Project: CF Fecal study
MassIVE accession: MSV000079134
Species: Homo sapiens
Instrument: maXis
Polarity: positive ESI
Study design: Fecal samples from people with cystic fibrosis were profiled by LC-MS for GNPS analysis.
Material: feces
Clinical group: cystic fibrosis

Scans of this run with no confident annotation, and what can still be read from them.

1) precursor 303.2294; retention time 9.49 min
91.0548	6	C7H7+
105.0692	5	C8H9+
107.0841	8
109.1008	6	C8H13+
131.0836	5
133.1014	8	C10H13+
135.1156	9
147.1153	7
151.1467	7
153.0915	8	C9H13O2+
177.1681	9
193.1275	7
207.1350	7	C11H20NaO2+ loss of C7H12
221.1498	8	C12H22NaO2+ loss of C6H10
245.2264	8	C18H29+ loss of H3NaO2
269.2296	8
287.2319	11
303.2286	100	C18H32NaO2+ (precursor)
Assignment: C18H32NaO2+; most likely C18H32O2 as [M+Na]+. No structure assigned.

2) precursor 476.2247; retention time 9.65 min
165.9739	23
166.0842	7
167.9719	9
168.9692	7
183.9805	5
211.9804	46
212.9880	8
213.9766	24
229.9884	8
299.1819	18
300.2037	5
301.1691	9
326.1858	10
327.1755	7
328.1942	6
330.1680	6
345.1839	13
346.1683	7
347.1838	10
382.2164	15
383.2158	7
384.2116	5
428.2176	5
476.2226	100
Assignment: Mass differences fit C5H7NO3 to 347.1838, C6H10O4 to 330.1680. Formula: undetermined. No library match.

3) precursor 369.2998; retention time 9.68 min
95.0854	10	C7H11+
107.0853	14	C8H11+
109.1012	27	C8H13+
111.1161	17	C8H15+
119.0862	15	C9H11+
121.1015	20	C9H13+
123.0789	7
123.1157	10
125.1327	9	C9H17+
133.1007	24	C10H13+
135.1170	22	C10H15+
137.1326	12	C10H17+
139.1480	9	C10H19+
143.1038	7
147.1169	19	C11H15+
149.1299	19
151.1134	10
151.1508	13
153.1273	12	C10H17O+
161.1329	24	C12H17+
163.1472	17	C12H19+
165.1266	14	C11H17O+
165.1621	13
175.1475	15	C13H19+
179.1425	20	C12H19O+
181.1583	10	C12H21O+
183.1394	7
189.1628	17	C14H21+
193.1581	16	C13H21O+
207.1744	13	C14H23O+
245.2258	57
246.2302	15
263.2375	100	C18H31O+
264.2390	22
281.2407	8
349.1690	11
Assignment: Tentatively 12-butanoyloxyoctadec-9-enoic acid, CCCCCCC(CC=CCCCCCCCC(=O)O)OC(=O)CCC or a related isomer (C22H40O4, [M+H]+).
Candidates for C22H40O4 [M+H]+, with the chance of each: 12-butanoyloxyoctadec-9-enoic acid, CCCCCCC(CC=CCCCCCCCC(=O)O)OC(=O)CCC (0.08); ethyl (Z)-12-acetyloxyoctadec-9-enoate, CCCCCCC(CC=CCCCCCCCC(=O)OCC)OC(C)=O (0.08); something else (0.84)

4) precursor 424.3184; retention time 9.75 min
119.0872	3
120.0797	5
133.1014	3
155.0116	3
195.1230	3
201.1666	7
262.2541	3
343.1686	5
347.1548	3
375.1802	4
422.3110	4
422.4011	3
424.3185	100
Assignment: Best ion formula, uncertain: C26H43NNaO2+. Another ion of the same compound would help confirm this.

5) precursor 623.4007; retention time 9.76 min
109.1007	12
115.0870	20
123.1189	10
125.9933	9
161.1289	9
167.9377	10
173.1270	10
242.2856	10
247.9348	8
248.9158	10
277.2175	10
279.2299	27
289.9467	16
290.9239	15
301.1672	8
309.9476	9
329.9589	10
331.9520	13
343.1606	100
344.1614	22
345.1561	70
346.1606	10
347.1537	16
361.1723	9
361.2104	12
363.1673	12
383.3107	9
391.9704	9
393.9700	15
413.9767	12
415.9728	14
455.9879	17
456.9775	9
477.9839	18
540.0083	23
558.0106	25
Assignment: Low-mass fragments fit 115.0870 C5H11N2O+, 109.1007 C8H13+. Formula: undetermined. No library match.

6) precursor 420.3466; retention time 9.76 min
95.0835	9
121.0997	9
131.0851	15	C10H11+
132.1011	100	C6H14NO2+
133.1061	11
135.1154	11
155.0084	23
187.1461	8
189.1689	6
191.1784	5	C14H23+
203.1788	8	C15H23+
271.2413	9	C20H31+
277.2324	7
289.2527	17	C20H33O+
315.1547	7
371.1635	8
374.3374	28
418.3462	5
420.3460	27	C26H46NO3+ (precursor)
Assignment: C26H46NO3+; most likely C26H45NO3 as [M+H]+. No structure assigned.

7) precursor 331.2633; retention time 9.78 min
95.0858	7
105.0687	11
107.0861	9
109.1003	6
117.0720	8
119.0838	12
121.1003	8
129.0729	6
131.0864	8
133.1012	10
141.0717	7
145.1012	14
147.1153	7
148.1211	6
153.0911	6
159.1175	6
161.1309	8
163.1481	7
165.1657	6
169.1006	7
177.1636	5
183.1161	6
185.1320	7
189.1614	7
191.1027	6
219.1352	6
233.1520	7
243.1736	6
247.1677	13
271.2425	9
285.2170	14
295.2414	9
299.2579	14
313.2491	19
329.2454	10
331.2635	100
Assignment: Composition C22H35O2+; not identified further.

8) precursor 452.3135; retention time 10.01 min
120.0805	7	C8H10N+
126.0637	2
135.1160	3	C10H15+
137.0934	2	C7H14NaO+
149.0622	2
151.1474	3	C11H19+
166.0858	10	C9H12NO2+
173.0565	2	C9H10NaO2+
351.2906	2	C22H39O3+
369.1855	1
407.2331	2
452.3138	100	C27H43NNaO3+ (precursor)
Assignment: Probably FA 18:1 amide of phenylalanine, C27H43NO3, as [M+Na]+.

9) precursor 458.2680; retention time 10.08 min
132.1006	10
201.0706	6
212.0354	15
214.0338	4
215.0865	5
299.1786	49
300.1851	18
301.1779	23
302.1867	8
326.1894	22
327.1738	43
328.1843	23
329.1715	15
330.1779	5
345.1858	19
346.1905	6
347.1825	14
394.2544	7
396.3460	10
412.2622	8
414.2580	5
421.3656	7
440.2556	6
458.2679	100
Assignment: Mass differences fit H2O to 440.2556, CH2O2 to 412.2622. Formula: undetermined. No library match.

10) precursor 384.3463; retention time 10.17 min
109.1014	5	C8H13+
119.0830	4
121.9651	5
123.1172	5	C9H15+
132.1019	100	C6H14NO2+
133.1060	8
147.0132	5
156.9896	7
159.0061	7
176.9875	7
177.1567	4
187.0040	5
187.0593	5
199.0548	4
215.0873	7
229.1036	6
245.2271	7
263.2417	11
272.1482	5
285.1641	8
321.3127	7
338.3415	38	C22H44NO+ loss of CH2O2
339.3435	12
341.1781	7
343.1609	5
345.1768	34
346.2165	6
347.1730	5
359.1864	9
363.1873	33
364.1908	9
366.3359	6	C23H44NO2+ loss of H2O
367.3468	4
382.3289	9
384.3449	39	C23H46NO3+ (precursor)
Assignment: C23H46NO3+; most likely C23H45NO3 as [M+H]+. No structure assigned.

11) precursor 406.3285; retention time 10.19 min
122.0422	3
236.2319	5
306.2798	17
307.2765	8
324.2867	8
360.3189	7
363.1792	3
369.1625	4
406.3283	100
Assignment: Composition C23H45NNaO3+; not identified further. Another ion of the same compound would help confirm this.

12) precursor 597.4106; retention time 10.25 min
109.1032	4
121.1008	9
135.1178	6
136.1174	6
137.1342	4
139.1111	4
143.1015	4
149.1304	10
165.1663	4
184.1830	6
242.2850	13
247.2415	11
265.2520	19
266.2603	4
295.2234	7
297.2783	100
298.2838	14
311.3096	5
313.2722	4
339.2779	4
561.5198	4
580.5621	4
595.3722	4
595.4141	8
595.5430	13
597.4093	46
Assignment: Low-mass fragments fit 135.1178 C10H15+, 121.1008 C9H13+. Formula: undetermined. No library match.

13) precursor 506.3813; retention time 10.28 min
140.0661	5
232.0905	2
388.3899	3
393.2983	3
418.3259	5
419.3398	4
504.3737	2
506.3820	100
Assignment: Composition C28H53NNaO5+; not identified further. Another ion of the same compound would help confirm this.

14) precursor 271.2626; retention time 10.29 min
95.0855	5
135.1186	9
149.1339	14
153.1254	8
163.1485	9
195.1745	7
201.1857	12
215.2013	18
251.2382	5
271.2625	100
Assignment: C17H35O2+; most likely C17H34O2 as [M+H]+. No structure assigned.

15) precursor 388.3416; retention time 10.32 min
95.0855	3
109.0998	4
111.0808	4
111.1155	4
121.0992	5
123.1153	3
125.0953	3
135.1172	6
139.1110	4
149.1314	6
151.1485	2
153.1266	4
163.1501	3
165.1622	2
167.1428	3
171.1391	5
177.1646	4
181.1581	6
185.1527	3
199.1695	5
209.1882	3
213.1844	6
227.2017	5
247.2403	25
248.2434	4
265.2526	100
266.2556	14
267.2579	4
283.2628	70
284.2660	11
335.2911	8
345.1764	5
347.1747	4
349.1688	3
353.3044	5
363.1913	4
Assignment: Composition C22H46NO4+; not identified further. Some main peaks are unassigned, so the spectrum may be mixed.
